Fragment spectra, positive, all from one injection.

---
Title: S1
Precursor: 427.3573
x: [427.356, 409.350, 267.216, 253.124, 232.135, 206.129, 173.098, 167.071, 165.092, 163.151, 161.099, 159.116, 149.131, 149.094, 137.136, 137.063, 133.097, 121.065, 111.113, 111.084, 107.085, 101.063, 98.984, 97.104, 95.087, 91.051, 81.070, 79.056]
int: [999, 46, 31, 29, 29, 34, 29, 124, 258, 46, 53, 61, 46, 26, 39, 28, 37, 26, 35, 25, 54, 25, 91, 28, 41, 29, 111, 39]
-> Best ion formula, uncertain: C29H47O2+. tR 460 s.

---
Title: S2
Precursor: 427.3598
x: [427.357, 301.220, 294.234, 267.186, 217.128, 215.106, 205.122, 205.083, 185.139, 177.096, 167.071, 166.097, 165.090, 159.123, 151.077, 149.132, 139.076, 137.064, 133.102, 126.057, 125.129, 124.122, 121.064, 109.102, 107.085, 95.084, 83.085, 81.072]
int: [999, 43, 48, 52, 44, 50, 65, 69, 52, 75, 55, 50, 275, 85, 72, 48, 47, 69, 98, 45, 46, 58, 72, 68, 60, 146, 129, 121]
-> Low-mass fragments fit 149.132 C11H17+, 133.102 C10H13+, 109.102 C8H13+, 107.085 C8H11+, 83.085 C6H11+. tR 461 s.

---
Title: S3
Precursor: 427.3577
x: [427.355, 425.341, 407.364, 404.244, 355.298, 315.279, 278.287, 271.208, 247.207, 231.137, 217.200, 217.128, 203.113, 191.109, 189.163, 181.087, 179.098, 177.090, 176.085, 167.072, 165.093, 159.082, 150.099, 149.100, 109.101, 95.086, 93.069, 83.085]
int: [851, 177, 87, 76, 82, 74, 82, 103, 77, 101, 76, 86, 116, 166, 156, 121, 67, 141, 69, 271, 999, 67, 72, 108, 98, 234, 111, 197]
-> Best ion formula, uncertain: C29H47O2+. tR 462 s.

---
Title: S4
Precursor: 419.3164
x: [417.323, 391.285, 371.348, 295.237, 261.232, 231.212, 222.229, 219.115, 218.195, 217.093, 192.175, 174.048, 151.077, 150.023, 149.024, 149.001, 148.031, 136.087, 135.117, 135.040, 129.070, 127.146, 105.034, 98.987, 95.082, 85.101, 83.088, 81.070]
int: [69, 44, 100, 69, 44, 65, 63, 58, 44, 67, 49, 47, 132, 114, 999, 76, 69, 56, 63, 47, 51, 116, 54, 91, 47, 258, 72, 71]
annotation: [null, "C24H39O4+ (C2H4 lost)", null, null, null, "C17H27+", null, null, null, null, null, null, null, null, "C8H5O3+", null, null, null, "C10H15+", null, "C10H9+", null, "C7H5O+", null, null, "C6H13+", null, "C6H9+"]
-> C26H43O4+; most likely C26H42O4 as [M+H]+. No structure assigned. Class: Benzene and substituted derivatives. (p = 0.71). tR 465 s.
Possible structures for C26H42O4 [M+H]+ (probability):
Diisononyl phthalate, CC(C)CCCCCCOC(=O)c1ccccc1C(=O)OCCCCCCC(C)C 24%
Octyl decyl phthalate, CCCCCCCCCCOC(=O)c1ccccc1C(=O)OCCCCCCCC 3%
other 73%

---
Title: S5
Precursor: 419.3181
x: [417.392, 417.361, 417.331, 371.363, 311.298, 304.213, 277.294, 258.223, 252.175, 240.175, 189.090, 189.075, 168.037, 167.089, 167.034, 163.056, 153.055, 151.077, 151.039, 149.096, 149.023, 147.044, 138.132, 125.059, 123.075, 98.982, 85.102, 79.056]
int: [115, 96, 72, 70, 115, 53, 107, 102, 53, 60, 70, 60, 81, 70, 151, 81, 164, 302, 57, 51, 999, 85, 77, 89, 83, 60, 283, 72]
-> Low-mass fragments fit 153.055 C8H9O3+, 85.102 C6H13+. tR 468 s.

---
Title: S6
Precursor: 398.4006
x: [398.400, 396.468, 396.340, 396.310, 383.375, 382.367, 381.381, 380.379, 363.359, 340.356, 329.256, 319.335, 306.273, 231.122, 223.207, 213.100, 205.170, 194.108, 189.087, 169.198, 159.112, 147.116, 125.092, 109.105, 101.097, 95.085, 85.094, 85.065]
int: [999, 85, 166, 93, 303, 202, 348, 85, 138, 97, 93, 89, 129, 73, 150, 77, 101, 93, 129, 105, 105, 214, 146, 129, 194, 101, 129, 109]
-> Low-mass fragments fit 101.097 C6H13O+, 95.085 C7H11+. tR 475 s.

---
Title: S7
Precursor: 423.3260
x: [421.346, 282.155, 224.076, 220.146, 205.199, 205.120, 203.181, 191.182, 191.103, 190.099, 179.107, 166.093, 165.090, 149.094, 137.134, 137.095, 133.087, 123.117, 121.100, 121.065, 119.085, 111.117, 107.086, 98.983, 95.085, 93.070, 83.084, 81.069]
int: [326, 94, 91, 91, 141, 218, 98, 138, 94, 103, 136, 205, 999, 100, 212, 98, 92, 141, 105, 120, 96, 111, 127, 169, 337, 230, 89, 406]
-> Best ion formula, uncertain: C29H43O2+. tR 475 s.

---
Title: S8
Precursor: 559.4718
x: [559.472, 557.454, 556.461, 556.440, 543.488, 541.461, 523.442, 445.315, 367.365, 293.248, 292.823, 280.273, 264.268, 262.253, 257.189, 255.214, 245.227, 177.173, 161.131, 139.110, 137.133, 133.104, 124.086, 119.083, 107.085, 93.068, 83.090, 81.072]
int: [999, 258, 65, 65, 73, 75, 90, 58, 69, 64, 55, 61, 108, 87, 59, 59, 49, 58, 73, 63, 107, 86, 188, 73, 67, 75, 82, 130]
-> Best ion formula, uncertain: C36H63O4+. A better scan would help confirm this. tR 476 s.

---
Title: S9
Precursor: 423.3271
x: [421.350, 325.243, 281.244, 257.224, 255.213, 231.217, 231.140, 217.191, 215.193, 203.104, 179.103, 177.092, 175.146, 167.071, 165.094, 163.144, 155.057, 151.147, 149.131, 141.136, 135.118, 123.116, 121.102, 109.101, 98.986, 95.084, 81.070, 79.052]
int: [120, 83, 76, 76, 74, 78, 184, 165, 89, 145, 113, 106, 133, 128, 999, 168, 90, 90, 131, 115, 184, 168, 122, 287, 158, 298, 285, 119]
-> Best ion formula, uncertain: C29H43O2+. tR 479 s.

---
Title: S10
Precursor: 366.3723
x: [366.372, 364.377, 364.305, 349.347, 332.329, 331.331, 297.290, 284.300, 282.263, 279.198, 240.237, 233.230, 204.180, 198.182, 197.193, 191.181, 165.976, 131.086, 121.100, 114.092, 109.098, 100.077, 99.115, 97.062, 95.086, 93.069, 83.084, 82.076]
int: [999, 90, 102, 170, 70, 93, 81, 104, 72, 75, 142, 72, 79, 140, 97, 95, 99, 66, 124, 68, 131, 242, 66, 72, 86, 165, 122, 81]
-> Ion formula C24H48NO+; adduct and structure open. A better scan would help confirm this. tR 482 s.

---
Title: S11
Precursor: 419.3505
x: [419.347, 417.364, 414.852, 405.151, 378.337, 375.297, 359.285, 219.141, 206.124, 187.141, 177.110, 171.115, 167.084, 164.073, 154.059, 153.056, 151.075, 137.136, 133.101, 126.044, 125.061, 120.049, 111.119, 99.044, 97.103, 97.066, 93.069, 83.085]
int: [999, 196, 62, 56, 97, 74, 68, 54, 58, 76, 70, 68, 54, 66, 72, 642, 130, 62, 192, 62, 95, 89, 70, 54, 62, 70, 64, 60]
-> Low-mass fragments fit 133.101 C10H13+, 99.044 C5H7O2+, 83.085 C6H11+. tR 483 s.

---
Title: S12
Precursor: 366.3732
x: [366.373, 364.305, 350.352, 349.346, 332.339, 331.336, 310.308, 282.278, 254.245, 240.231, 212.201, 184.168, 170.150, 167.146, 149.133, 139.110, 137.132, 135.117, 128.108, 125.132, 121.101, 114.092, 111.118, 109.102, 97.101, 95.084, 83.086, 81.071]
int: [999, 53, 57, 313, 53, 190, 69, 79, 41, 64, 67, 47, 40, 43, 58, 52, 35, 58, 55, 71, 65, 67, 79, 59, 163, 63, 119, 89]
annotation: ["precursor", null, null, "C24H45O+ (NH3 lost)", null, "C24H43+ (H2O + NH3 lost)", null, null, null, null, "C13H26NO+", null, null, null, "C11H17+", null, "C10H17+", "C10H15+", "C7H14NO+", "C9H17+", "C9H13+", "C6H12NO+", "C8H15+", "C8H13+", "C7H13+", null, "C6H11+", "C6H9+"]
-> Tentatively the lipid FA 24:1 amide (C24H47NO, [M+H]+). (p = 0.60). tR 483 s.

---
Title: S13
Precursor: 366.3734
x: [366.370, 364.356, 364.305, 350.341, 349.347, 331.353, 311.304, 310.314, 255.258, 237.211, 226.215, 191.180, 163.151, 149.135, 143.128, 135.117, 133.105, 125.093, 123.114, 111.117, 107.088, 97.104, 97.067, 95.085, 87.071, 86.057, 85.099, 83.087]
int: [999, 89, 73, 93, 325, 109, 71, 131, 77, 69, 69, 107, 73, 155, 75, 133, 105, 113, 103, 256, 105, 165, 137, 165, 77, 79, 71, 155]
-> Candidate ion formulas, none certain: C24H48NO+ 0.71. If right, neutral C24H47NO, [M+H]+. Under C24H48NO+: fragments: 350.341 C23H44NO+, 349.347 C24H45O+, 191.180 C14H23+, 135.117 C10H15+, 111.117 C8H15+, 95.085 C7H11+. Precursor loses NH3 to 349.347. tR 484 s.

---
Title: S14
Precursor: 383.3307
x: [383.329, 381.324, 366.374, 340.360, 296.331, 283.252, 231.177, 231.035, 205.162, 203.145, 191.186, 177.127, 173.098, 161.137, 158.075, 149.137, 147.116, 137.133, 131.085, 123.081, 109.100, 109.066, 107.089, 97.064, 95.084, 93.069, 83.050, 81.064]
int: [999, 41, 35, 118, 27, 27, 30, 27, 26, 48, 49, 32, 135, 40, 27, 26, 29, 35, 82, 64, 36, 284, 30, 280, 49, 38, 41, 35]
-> Low-mass fragments fit 147.116 C11H15+, 131.085 C10H11+, 123.081 C8H11O+, 109.066 C7H9O+, 83.050 C5H7O+. tR 484 s.

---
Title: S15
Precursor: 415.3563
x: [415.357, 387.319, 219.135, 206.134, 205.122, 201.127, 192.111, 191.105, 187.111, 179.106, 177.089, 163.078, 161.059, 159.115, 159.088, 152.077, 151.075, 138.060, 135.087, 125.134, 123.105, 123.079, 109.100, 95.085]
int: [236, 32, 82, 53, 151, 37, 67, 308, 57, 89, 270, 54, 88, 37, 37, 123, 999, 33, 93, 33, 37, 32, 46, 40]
annotation: ["precursor", null, null, null, "C13H17O2+", null, null, null, "C13H15O+", "C11H15O2+", null, null, "C10H9O2+", null, null, null, "C9H11O2+", null, null, null, null, null, "C8H13+", "C7H11+"]
-> Ion formula C28H47O2+; adduct and structure open. A better scan would help confirm this. (p = 0.97). tR 485 s.
Possible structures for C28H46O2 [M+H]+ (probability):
CC(C)=CCCC(C)CCCC(C)CCCC1(C)CCc2cc(O)c(C)c(C)c2O1 14%
CC(C)=CCCC(C)CCCC(C)CCCC1(C)CCc2c(C)c(O)cc(C)c2O1 6%
other 80%

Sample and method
Organism: Homo sapiens
Mass spectrometer: maXis
Study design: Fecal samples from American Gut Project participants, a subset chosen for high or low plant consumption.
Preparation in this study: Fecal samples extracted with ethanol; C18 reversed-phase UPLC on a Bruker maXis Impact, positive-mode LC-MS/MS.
Sample: method: C18 RP-UPLC, Bruker maXis Impact, positive mode; material: feces; extract: ethanol
Dataset: AGP high/low plant consumption subset
MassIVE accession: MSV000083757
